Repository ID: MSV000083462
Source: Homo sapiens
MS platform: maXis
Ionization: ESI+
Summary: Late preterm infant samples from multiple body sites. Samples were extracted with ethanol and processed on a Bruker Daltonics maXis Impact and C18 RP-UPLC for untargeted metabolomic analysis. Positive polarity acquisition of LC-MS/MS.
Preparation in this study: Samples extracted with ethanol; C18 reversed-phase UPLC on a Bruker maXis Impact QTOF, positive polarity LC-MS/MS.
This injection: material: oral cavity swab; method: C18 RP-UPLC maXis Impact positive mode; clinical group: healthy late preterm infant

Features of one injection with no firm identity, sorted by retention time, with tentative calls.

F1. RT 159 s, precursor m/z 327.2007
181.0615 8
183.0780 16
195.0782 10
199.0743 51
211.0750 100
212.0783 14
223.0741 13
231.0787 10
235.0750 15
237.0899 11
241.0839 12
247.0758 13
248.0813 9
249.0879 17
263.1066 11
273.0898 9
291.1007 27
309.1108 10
Likely metal adduct ion.

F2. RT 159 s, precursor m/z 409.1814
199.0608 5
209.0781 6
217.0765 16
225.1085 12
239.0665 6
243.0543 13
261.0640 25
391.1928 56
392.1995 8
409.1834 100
Ion formula probably C19H30NaO8+. A better scan would help confirm this.

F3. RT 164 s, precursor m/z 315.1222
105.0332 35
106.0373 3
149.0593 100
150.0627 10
Likely Diethylene glycol dibenzoate, O=C(OCCOCCOC(=O)c1ccccc1)c1ccccc1 (C18H18O5, [M+H]+). A better scan would help confirm this.
Ranked candidates for C18H18O5 [M+H]+: Diethylene glycol dibenzoate, O=C(OCCOCCOC(=O)c1ccccc1)c1ccccc1 77% | not listed 23%
Assigned peaks: 105.0332 C7H5O+ benzoyl | 149.0593 C9H9O2+ (piece *CCOC(=O)c1ccccc1)
